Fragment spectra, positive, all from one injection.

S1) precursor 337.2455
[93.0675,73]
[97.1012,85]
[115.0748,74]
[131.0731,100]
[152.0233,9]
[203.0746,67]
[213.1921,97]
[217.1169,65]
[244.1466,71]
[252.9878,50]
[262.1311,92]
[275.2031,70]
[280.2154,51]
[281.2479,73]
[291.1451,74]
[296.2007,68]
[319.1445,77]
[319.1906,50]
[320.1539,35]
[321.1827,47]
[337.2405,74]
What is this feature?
Tentative composition C17H34N2NaO3+. A better scan would help confirm this. tR 4.1 min.

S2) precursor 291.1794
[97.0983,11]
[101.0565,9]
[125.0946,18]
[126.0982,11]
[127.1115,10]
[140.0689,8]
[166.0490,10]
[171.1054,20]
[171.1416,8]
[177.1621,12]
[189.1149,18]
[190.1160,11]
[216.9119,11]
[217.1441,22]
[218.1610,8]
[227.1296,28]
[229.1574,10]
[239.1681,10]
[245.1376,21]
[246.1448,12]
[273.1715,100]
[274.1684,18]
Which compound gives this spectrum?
Ion C14H27O6+, likely [M+H]+ of C14H26O6; structure open. A better scan would help confirm this. Estimated probability 0.76. tR 4.1 min.
Peaks: 273.1715 C14H25O5+ (H2O lost); 245.1376 C12H21O5+ (C2H6O lost); 227.1296 C12H19O4+ (C2H8O2 lost); 217.1441 C11H21O4+ (C3H6O2 lost); 177.1621 C13H21+; 127.1115 C8H15O+; 125.0946 C8H13O+
Structure candidates for C14H26O6 [M+H]+, most likely first: 9-O-(2,3-dihydroxypropyl) 1-O-ethyl nonanedioate, CCOC(=O)CCCCCCCC(=O)OCC(O)CO (in silico): 11%; not listed: 89%

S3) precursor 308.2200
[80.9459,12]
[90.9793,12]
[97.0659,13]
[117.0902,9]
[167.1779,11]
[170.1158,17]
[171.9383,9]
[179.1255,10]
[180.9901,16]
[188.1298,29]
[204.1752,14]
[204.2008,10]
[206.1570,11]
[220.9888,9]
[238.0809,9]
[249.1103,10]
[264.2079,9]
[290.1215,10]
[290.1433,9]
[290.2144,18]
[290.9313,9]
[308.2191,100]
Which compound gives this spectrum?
The ion is C18H30NO3+. A better scan would help confirm this. tR 3.8 min.

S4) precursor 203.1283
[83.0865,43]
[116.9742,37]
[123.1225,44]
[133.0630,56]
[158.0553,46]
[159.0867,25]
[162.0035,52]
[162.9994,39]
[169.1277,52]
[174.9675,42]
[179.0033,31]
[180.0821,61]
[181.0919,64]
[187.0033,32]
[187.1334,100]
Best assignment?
Tentative composition C10H19O4+. A better scan would help confirm this. Some main peaks are unassigned, so the spectrum may be mixed. tR 3.7 min.

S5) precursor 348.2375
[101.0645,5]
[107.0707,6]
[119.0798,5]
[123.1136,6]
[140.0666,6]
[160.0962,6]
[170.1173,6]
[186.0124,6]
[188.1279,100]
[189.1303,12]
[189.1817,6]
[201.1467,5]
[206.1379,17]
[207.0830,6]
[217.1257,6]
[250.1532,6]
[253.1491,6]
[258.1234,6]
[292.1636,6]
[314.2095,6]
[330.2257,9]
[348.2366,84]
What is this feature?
Tentative composition C17H34NO6+. Another ion of the same compound would help confirm this. Estimated probability 0.58. tR 3.5 min.
Peaks: 348.2366 C17H34NO6+ (precursor); 330.2257 C17H32NO5+ (H2O lost); 206.1379 C9H20NO4+; 201.1467 C11H21O3+; 188.1279 C9H18NO3+; 170.1173 C9H16NO2+; 160.0962 C7H14NO3+; 107.0707 C4H11O3+

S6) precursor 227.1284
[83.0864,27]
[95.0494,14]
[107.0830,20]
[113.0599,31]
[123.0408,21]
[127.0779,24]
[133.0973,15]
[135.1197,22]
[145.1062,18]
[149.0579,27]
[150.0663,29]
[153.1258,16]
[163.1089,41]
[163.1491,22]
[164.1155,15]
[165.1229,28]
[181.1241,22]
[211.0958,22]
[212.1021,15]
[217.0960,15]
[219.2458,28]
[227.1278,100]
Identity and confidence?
Tentative composition C12H19O4+. tR 3.8 min.

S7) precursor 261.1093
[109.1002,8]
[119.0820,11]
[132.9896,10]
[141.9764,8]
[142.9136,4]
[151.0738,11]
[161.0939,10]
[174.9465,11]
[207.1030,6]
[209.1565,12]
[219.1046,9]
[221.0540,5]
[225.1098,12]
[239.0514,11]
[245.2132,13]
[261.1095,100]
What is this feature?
Tentative composition C13H18NaO4+. A better scan would help confirm this. tR 4.1 min.

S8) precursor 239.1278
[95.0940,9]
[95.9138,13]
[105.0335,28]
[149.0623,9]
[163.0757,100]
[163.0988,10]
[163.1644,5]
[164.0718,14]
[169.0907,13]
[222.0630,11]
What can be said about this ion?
Tentative composition C13H19O4+. Estimated probability 0.73. tR 4.1 min.
Peaks: 163.0757 C10H11O2+ (C3H8O2 lost); 105.0335 C7H5O+

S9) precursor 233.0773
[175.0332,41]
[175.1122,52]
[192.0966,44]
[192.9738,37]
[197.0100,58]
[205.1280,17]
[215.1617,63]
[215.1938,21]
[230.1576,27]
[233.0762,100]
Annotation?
Tentative composition C11H14NaO4+. A better scan would help confirm this. Some main peaks are unassigned, so the spectrum may be mixed. tR 3.8 min.

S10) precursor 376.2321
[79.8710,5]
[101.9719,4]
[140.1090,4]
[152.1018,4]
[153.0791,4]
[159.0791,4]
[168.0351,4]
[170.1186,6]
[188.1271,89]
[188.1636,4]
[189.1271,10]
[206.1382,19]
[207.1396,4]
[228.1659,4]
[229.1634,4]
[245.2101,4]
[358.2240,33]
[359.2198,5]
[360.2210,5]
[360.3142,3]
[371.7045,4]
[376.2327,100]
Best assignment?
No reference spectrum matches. Ranked ion formulas (unconfirmed): C18H34NO7+, score 0.90. The first would be C18H33NO7 as [M+H]+. Assuming C18H34NO7+: main product ions: 358.2240 C18H32NO6+, 245.2101 C14H29O3+, 206.1382 C9H20NO4+, 189.1271 C13H17O+, 188.1636 C10H22NO2+, 188.1271 C9H18NO3+, 170.1186 C9H16NO2+, 159.0791 C11H11O+. tR 3.8 min.

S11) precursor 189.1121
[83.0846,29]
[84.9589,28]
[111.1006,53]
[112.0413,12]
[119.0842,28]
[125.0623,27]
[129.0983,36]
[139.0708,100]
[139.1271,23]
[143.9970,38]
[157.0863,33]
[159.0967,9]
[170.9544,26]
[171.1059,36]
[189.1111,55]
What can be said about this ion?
Tentative composition C9H17O4+. This spectrum alone may not be enough to confirm it. Some main peaks are unassigned, so the spectrum may be mixed. tR 3.5 min.

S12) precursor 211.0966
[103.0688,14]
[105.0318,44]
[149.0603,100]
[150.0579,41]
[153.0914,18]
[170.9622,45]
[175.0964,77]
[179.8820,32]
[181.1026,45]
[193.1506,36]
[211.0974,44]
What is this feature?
Tentative composition C11H15O4+. tR 3.6 min.

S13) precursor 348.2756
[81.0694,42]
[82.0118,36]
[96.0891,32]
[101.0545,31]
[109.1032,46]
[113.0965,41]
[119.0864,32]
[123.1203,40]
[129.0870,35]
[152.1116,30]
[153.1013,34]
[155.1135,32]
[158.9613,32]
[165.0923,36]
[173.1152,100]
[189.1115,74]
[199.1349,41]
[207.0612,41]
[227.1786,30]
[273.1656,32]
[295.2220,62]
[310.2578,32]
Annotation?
Tentative composition C18H38NO5+. A better scan would help confirm this. Some main peaks are unassigned, so the spectrum may be mixed. tR 4.3 min.

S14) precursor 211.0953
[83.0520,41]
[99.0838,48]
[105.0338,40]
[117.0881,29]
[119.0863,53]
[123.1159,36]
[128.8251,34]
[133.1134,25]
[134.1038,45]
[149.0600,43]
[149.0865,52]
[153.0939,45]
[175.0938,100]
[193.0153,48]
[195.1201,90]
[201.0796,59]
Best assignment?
Tentative composition C11H15O4+. A better scan would help confirm this. Some main peaks are unassigned, so the spectrum may be mixed. tR 3.7 min.

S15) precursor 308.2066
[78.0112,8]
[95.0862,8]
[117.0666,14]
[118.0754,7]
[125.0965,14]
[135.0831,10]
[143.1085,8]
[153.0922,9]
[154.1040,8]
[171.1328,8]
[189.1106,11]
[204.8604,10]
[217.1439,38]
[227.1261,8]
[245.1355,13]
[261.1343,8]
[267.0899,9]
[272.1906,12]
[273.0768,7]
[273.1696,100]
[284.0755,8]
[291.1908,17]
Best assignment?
Tentative composition C14H30NO6+. A better scan would help confirm this. Estimated probability 0.83. tR 4.1 min.
Peaks: 273.1696 C14H25O5+ (H2O + NH3 lost); 227.1261 C12H19O4+ (C2H11NO2 lost); 217.1439 C11H21O4+ (C3H9NO2 lost); 189.1106 C9H17O4+; 153.0922 C9H13O2+; 125.0965 C8H13O+; 95.0862 C7H11+

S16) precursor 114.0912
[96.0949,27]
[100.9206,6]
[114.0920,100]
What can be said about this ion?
Tentative composition C6H12NO+. A better scan would help confirm this. tR 4.2 min.

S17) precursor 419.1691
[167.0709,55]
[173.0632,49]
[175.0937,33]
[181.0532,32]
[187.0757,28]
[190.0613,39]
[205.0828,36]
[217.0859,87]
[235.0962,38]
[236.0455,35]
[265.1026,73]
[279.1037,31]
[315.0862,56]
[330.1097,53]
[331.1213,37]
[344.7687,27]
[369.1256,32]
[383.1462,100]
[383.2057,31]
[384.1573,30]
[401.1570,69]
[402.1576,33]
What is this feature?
[M+H]+ of C22H26O8; best candidate, uncertain: syringaresinol, COc1cc(C2OCC3C(c4cc(OC)c(O)c(OC)c4)OCC23)cc(OC)c1O. Some main peaks are unassigned, so the spectrum may be mixed. tR 3.7 min.

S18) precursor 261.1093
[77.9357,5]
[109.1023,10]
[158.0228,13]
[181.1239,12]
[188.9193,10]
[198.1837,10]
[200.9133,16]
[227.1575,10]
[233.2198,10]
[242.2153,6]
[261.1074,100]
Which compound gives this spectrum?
Tentative composition C13H18NaO4+. A better scan would help confirm this. tR 4.2 min.

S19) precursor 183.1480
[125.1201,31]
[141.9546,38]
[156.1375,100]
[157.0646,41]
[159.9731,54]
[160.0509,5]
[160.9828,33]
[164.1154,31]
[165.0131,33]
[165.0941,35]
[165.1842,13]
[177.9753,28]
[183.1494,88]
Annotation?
The ion is C10H19N2O+. A better scan would help confirm this. tR 4.0 min.

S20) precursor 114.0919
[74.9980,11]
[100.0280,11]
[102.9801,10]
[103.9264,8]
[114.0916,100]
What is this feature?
Tentative composition C6H12NO+. tR 4.3 min.

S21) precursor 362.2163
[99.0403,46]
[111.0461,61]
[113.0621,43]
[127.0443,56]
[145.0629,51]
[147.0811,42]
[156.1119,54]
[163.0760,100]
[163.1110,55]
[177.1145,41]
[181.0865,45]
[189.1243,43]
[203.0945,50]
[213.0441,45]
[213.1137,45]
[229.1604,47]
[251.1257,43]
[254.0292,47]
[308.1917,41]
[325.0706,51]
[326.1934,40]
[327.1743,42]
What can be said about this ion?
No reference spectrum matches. No confident formula. Precursor loses 2 H2O to 326.1934. tR 3.5 min.

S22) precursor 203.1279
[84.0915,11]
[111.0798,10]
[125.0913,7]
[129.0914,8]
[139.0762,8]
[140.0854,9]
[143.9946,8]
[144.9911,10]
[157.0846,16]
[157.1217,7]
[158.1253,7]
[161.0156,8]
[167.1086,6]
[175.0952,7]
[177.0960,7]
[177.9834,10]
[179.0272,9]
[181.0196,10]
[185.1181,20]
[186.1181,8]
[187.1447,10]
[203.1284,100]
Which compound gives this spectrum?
Tentative composition C10H19O4+. tR 4.0 min.

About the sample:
Organism: Homo sapiens
Mass spectrometer: maXis
Method: C18 positive ESI, maXis Q-TOF
Time: week 5.5
Clinical group: healthy
Material: skin swab, Face
Treatment: common beauty products applied
Project: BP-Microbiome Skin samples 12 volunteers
